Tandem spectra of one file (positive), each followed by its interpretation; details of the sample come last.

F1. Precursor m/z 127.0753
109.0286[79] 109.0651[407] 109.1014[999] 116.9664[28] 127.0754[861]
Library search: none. Formula: undetermined. Fragments with one fitting formula: 109.0651 C7H9O+. Eluted at 178 s.

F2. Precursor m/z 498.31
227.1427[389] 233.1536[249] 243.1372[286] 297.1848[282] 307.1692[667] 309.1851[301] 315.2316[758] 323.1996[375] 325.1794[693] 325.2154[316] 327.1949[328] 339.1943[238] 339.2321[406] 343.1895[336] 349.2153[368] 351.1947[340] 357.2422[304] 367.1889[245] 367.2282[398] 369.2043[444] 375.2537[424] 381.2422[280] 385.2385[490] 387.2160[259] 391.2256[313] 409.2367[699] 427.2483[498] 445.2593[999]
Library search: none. Formula: undetermined. Eluted at 196 s.

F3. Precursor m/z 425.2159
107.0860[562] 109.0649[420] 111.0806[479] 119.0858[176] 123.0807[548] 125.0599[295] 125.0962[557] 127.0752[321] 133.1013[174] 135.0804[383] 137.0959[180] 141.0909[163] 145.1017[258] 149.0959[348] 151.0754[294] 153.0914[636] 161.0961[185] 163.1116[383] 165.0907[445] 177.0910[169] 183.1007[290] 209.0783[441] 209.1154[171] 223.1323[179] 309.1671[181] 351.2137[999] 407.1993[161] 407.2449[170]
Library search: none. Formula: undetermined. Fragments with one fitting formula: 163.1116 C11H15O+, 153.0914 C9H13O2+, 149.0959 C10H13O+, 145.1017 C11H13+, 141.0909 C8H13O2+, 137.0959 C9H13O+, 135.0804 C9H11O+, 133.1013 C10H13+, 127.0752 C7H11O2+, 125.0962 C8H13O+, 125.0599 C7H9O2+, 123.0807 C8H11O+, 119.0858 C9H11+, 111.0806 C7H11O+, 109.0649 C7H9O+, 107.0860 C8H11+. Eluted at 201 s.

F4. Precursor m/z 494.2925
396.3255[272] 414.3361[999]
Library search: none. Formula: undetermined. Eluted at 204 s.

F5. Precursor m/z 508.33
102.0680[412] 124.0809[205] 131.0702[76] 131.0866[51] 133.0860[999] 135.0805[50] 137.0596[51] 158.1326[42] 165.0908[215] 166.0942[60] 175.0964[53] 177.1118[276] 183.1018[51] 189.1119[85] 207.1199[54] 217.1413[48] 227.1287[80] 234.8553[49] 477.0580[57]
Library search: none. Formula: undetermined. Fragments with one fitting formula: 133.0860 C6H13O3+, 131.0702 C6H11O3+. Often a marker: 133.0860 (polyethylene glycol unit); isomers are possible. Eluted at 208 s.

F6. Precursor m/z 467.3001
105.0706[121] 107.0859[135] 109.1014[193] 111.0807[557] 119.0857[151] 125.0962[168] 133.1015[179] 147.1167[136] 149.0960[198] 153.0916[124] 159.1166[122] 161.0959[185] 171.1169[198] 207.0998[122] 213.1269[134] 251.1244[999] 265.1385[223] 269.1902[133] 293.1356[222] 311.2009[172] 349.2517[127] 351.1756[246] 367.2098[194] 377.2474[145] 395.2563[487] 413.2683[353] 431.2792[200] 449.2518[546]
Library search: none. Formula: undetermined. Fragments with one fitting formula: 171.1169 C13H15+, 159.1166 C12H15+, 153.0916 C9H13O2+, 149.0960 C10H13O+, 147.1167 C11H15+, 133.1015 C10H13+, 125.0962 C8H13O+, 119.0857 C9H11+, 111.0807 C7H11O+, 109.1014 C8H13+, 107.0859 C8H11+. Eluted at 209 s.

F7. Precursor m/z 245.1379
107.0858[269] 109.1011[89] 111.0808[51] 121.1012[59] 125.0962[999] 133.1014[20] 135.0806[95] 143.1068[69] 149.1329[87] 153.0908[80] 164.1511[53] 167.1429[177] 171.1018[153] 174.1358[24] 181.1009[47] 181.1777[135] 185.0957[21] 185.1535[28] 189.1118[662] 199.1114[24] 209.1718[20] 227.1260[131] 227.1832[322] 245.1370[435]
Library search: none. Formula: undetermined. Fragments with one fitting formula: 171.1018 C9H15O3+, 167.1429 C11H19O+, 143.1068 C8H15O2+, 125.0962 C8H13O+, 111.0808 C7H11O+, 109.1011 C8H13+, 107.0858 C8H11+. Eluted at 223 s.

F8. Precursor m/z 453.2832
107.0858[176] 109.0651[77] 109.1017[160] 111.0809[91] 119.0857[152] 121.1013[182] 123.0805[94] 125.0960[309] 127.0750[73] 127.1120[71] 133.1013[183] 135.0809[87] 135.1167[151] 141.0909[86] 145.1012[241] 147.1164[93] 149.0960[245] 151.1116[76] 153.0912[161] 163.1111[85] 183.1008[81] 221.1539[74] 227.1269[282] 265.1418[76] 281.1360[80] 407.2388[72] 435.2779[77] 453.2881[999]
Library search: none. Formula: undetermined. Fragments with one fitting formula: 153.0912 C9H13O2+, 151.1116 C10H15O+, 149.0960 C10H13O+, 147.1164 C11H15+, 145.1012 C11H13+, 141.0909 C8H13O2+, 135.1167 C10H15+, 135.0809 C9H11O+, 133.1013 C10H13+, 127.1120 C8H15O+, 127.0750 C7H11O2+, 125.0960 C8H13O+, 123.0805 C8H11O+, 119.0857 C9H11+, 111.0809 C7H11O+, 109.1017 C8H13+, 109.0651 C7H9O+, 107.0858 C8H11+. Eluted at 246 s.

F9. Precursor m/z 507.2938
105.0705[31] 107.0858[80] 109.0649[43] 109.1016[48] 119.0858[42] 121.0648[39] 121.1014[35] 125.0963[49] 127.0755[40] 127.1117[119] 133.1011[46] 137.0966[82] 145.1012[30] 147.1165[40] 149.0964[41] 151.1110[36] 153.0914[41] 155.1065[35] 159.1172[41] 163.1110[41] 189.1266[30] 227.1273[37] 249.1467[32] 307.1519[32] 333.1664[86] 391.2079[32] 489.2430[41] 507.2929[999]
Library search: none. Formula: undetermined. Fragments with one fitting formula: 159.1172 C12H15+, 155.1065 C9H15O2+, 153.0914 C9H13O2+, 149.0964 C10H13O+, 147.1165 C11H15+, 145.1012 C11H13+, 137.0966 C9H13O+, 133.1011 C10H13+, 127.1117 C8H15O+, 127.0755 C7H11O2+, 125.0963 C8H13O+, 121.0648 C8H9O+, 119.0858 C9H11+, 109.1016 C8H13+, 109.0649 C7H9O+, 107.0858 C8H11+. Eluted at 247 s.

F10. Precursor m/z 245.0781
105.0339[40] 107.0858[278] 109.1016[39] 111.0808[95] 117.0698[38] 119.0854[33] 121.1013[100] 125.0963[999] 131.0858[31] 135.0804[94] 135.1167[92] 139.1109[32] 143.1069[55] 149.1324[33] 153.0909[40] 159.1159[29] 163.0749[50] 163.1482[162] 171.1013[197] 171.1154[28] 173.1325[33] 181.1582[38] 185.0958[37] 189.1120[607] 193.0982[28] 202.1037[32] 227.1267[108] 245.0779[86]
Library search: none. Formula: undetermined. Fragments with one fitting formula: 135.0804 C9H11O+, 125.0963 C8H13O+, 111.0808 C7H11O+, 107.0858 C8H11+. Eluted at 248 s.

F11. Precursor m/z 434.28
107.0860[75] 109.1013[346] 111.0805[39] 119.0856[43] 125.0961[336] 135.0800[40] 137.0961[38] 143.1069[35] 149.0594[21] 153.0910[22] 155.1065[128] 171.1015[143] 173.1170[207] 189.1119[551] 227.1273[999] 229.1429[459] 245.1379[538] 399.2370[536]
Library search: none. Formula: undetermined. Fragments with one fitting formula: 173.1170 C9H17O3+, 171.1015 C9H15O3+, 155.1065 C9H15O2+, 125.0961 C8H13O+, 109.1013 C8H13+, 107.0860 C8H11+. Eluted at 250 s.

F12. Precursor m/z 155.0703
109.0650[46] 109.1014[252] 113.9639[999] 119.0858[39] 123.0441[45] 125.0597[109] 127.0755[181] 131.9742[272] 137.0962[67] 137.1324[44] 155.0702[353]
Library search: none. Formula: undetermined. Fragments with one fitting formula: 127.0755 C7H11O2+, 125.0597 C7H9O2+. Eluted at 257 s.

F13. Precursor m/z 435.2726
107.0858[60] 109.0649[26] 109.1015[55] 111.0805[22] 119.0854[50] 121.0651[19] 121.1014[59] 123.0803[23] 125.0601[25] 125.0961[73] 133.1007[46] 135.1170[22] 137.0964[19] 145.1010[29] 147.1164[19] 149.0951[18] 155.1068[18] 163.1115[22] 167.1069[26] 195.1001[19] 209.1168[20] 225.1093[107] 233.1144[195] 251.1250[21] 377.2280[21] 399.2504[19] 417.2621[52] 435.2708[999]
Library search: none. Formula: undetermined. Fragments with one fitting formula: 167.1069 C10H15O2+, 163.1115 C11H15O+, 155.1068 C9H15O2+, 147.1164 C11H15+, 145.1010 C11H13+, 137.0964 C9H13O+, 135.1170 C10H15+, 133.1007 C10H13+, 125.0961 C8H13O+, 125.0601 C7H9O2+, 123.0803 C8H11O+, 121.0651 C8H9O+, 119.0854 C9H11+, 111.0805 C7H11O+, 109.1015 C8H13+, 109.0649 C7H9O+, 107.0858 C8H11+. Eluted at 265 s.

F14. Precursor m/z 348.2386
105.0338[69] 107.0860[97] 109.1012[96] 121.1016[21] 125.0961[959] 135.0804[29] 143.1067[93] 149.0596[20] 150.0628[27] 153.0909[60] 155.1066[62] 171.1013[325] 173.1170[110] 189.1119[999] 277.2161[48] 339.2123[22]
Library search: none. Formula: undetermined. Fragments with one fitting formula: 173.1170 C9H17O3+, 171.1013 C9H15O3+, 155.1066 C9H15O2+, 143.1067 C8H15O2+, 125.0961 C8H13O+, 109.1012 C8H13+, 107.0860 C8H11+. Eluted at 275 s.

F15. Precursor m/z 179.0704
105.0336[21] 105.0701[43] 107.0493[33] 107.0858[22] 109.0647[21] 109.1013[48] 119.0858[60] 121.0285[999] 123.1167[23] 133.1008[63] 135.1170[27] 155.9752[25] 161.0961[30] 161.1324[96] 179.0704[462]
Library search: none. Formula: undetermined. Fragments with one fitting formula: 119.0858 C9H11+. Eluted at 280 s.

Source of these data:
The study covers: Homo sapiens, Felis catus
MS platform: qExactive
Extract: 70% methanol swab extract
Method: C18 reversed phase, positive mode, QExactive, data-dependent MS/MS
Study: Fermentation Festival Samples GNPS
Keywords: Fermentation
